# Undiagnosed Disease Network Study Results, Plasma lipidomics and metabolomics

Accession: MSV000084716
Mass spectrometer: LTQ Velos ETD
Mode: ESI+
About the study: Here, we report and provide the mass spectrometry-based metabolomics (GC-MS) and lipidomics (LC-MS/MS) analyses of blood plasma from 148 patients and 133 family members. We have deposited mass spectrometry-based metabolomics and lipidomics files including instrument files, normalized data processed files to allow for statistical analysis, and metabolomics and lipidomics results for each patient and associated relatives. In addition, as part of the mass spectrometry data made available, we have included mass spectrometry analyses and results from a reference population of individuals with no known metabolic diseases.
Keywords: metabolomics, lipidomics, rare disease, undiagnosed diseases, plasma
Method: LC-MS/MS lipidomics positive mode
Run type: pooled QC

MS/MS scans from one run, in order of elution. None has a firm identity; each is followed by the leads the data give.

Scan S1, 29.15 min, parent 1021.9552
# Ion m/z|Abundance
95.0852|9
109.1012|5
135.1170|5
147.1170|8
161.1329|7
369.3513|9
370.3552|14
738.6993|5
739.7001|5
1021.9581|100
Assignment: Best ion formula, uncertain: C72H123O2+. What was isolated is the M+2 isotope of that ion. (p = 0.60)

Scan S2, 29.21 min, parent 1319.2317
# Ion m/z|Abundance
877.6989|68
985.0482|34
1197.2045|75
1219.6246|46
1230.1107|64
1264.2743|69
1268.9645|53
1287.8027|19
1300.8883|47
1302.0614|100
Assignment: Ion formula C90H160NO4+; adduct and structure open. This ion alone may not settle the call.

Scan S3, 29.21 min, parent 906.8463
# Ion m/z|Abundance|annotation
577.5798|9|
579.5899|5|
605.6611|100|C42H85O+
607.5977|49|
633.6277|15|
889.8661|5|
Assignment: Ion C57H112NO6+, likely [M+NH4]+ of C57H108O6; structure open. This scan alone may not settle the call. (p = 0.80)

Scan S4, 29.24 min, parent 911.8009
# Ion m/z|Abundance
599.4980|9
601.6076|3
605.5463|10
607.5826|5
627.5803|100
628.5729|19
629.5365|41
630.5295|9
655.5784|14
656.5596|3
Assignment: Ion formula C57H108NaO6+; adduct and structure open. This scan alone may not settle the call.

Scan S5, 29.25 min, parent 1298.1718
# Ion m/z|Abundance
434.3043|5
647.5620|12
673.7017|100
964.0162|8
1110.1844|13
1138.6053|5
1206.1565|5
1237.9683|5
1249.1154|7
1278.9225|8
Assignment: Best ion formula, uncertain: C90H153O4+. This ion alone may not settle the call.

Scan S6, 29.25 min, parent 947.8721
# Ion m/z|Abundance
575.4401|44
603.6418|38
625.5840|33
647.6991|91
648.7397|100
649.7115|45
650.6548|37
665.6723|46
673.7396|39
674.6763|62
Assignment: Best ion formula, uncertain: C59H115N2O6+. This scan alone may not settle the call.

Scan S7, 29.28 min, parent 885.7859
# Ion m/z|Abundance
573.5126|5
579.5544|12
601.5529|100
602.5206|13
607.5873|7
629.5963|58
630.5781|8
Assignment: Ion C55H106NaO6+, likely [M+Na]+ of C55H106O6; structure open. This scan alone may not settle the call. (p = 0.92)

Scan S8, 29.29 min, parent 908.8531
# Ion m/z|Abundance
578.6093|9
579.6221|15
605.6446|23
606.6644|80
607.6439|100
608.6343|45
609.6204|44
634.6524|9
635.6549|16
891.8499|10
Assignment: Ion formula C57H112NO6+; adduct and structure open. What was isolated is the M+2 isotope of that ion.

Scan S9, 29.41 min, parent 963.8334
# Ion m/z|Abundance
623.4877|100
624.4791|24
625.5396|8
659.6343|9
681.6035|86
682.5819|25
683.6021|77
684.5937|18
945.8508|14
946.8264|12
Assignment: Ion formula C61H112NaO6+; adduct and structure open. This scan alone may not settle the call.

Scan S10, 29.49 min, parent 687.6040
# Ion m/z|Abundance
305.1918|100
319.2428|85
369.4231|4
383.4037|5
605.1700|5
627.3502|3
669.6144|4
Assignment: Best ion formula, uncertain: C46H80NaO2+. This scan alone may not settle the call.

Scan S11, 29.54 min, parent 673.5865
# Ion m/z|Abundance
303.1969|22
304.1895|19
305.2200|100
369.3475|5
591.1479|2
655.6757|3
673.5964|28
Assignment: Ion formula C45H78NaO2+; adduct and structure open. This scan alone may not settle the call. Much of the strong signal is not assigned to this ion.

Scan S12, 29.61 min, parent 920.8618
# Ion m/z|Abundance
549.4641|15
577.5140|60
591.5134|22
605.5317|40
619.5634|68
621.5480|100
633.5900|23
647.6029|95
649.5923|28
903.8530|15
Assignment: Ion formula C58H114NO6+; adduct and structure open.

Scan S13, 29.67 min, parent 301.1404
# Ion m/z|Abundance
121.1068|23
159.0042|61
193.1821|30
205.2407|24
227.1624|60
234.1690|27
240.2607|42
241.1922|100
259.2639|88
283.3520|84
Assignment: Best ion formula, uncertain: C16H22NaO4+. This scan alone may not settle the call. Much of the strong signal is not assigned to this ion.

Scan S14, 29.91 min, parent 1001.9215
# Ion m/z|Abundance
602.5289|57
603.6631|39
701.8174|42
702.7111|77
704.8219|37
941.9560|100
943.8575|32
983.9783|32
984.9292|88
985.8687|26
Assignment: Best ion formula, uncertain: C63H121N2O6+. This ion alone may not settle the call.

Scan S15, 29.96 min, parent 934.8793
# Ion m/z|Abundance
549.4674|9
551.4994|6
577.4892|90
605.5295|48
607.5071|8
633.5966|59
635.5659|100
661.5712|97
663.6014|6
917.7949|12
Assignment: Ion formula C59H116NO6+; adduct and structure open. Much of the strong signal is not assigned to this ion.

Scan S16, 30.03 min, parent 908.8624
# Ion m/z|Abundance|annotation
523.5089|4|
551.5423|13|
579.5829|14|
607.6040|100|C40H79O3+
625.5961|4|
626.5840|2|
635.6143|32|
663.6804|4|
Assignment: Best ion formula, uncertain: C57H114NO6+.

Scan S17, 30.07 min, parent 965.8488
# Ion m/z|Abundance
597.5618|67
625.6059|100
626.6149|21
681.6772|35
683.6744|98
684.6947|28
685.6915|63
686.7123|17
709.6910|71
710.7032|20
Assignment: Ion formula C61H114NaO6+; adduct and structure open. This scan alone may not settle the call.

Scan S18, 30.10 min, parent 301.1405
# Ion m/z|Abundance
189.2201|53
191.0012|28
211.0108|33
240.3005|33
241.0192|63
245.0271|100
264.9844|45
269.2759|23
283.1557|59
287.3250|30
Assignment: Best ion formula, uncertain: C16H22NaO4+. This scan alone may not settle the call. Much of the strong signal is not assigned to this ion.

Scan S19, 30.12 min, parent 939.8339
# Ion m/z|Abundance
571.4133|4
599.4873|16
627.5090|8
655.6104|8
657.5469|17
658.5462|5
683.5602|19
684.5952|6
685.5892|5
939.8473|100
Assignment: Best ion formula, uncertain: C61H111O6+. This scan alone may not settle the call.

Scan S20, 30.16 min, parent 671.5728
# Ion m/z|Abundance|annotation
95.0854|3|
109.1009|3|
135.1168|5|C10H15+
147.1170|9|C11H15+
149.1324|3|
161.1324|7|C12H17+
175.1490|3|
303.2297|100|C18H32NaO2+
369.3515|21|C27H45+
671.5740|75|precursor
Assignment: Tentatively the lipid CE 18:2 (C45H76O2, [M+Na]+). (p = 0.58)

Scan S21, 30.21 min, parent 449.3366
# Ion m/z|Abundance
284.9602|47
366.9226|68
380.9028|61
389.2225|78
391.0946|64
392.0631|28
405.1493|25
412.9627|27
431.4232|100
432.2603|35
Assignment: Best ion formula, uncertain: C26H45N2O4+. This scan alone may not settle the call. Much of the strong signal is not assigned to this ion.

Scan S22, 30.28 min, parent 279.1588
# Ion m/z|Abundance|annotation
149.0104|23|
205.0851|100|C12H13O3+ (loss of C4H10O)
Assignment: Ion C16H23O4+, likely [M+H]+ of C16H22O4; structure open. Class: Benzene and substituted derivatives. This scan alone may not settle the call. (p = 0.74).
Possible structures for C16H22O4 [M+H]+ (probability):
Octyl hydrogen phthalate, CCCCCCCCOC(=O)c1ccccc1C(=O)O: 0.24
Dibutyl phthalate, CCCCOC(=O)c1ccccc1C(=O)OCCCC: 0.06
Diisobutyl phthalate, CC(C)COC(=O)c1ccccc1C(=O)OCC(C)C: 0.06
other: 0.64

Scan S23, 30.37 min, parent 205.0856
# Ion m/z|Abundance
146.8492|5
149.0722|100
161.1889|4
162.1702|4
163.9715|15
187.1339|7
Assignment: Best ion formula, uncertain: C12H13O3+. This scan alone may not settle the call. Much of the strong signal is not assigned to this ion.

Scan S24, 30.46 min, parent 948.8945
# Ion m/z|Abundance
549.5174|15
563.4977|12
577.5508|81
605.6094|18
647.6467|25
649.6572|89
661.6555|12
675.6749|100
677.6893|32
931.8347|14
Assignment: Best ion formula, uncertain: C60H118NO6+.

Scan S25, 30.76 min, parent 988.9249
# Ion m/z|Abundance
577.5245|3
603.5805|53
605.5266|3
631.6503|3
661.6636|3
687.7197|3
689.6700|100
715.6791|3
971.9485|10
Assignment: Ion formula C63H122NO6+; adduct and structure open. Class: Glycerolipids. This scan alone may not settle the call. (p = 0.98)

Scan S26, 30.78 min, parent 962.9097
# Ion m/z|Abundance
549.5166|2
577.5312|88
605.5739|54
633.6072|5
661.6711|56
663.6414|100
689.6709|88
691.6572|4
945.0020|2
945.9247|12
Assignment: Ion formula C61H120NO6+; adduct and structure open. This scan alone may not settle the call.

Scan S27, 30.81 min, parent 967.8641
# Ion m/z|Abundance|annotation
599.5700|95|
600.5687|18|
627.5924|55|C39H79O5+
628.6003|12|
683.6614|52|
684.6836|13|
685.6864|98|C47H89O2+
686.6800|23|
711.7010|100|C49H91O2+
712.6829|24|
Assignment: Best ion formula, uncertain: C63H115O6+.

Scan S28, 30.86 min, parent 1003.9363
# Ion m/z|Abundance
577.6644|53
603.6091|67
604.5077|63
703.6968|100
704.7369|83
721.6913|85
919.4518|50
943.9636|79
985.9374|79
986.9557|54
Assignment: Best ion formula, uncertain: C63H123N2O6+. This ion alone may not settle the call.

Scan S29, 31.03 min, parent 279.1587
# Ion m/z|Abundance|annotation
128.9537|6|
149.0233|100|C8H5O3+ (loss of C8H18O)
Assignment: Ion C16H23O4+, likely [M+H]+ of C16H22O4; structure open. This scan alone may not settle the call. (p = 0.81).
Possible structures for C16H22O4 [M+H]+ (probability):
Dibutyl phthalate, CCCCOC(=O)c1ccccc1C(=O)OCCCC: 0.25
Diisobutyl phthalate, CC(C)COC(=O)c1ccccc1C(=O)OCC(C)C: 0.06
Octyl hydrogen phthalate, CCCCCCCCOC(=O)c1ccccc1C(=O)O: 0.05
other: 0.64

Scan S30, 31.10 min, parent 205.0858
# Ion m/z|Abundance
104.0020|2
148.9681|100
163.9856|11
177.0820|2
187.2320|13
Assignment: Best ion formula, uncertain: C12H13O3+. This scan alone may not settle the call. Much of the strong signal is not assigned to this ion.

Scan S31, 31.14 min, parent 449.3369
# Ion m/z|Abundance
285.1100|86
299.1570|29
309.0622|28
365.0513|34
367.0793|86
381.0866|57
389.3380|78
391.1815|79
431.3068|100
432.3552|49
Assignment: Best ion formula, uncertain: C26H45N2O4+. This scan alone may not settle the call. Much of the strong signal is not assigned to this ion.

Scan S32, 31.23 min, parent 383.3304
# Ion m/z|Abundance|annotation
183.1678|6|
295.2733|6|
301.2895|100|C22H37+ (loss of C5H6O)
309.2501|5|
323.1767|14|
324.2560|7|
325.1643|9|
327.1971|18|
365.3459|65|
366.4171|10|
Assignment: Best ion formula, uncertain: C27H43O+. (p = 0.66)

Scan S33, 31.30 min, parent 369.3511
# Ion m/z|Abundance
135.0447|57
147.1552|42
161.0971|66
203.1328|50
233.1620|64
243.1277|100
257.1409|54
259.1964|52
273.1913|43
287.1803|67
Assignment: Ion formula C27H45+; adduct and structure open. This scan alone may not settle the call. Much of the strong signal is not assigned to this ion.

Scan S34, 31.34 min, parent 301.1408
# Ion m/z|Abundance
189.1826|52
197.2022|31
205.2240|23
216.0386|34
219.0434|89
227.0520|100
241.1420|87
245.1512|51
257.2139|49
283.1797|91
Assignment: Best ion formula, uncertain: C16H22NaO4+. This scan alone may not settle the call.
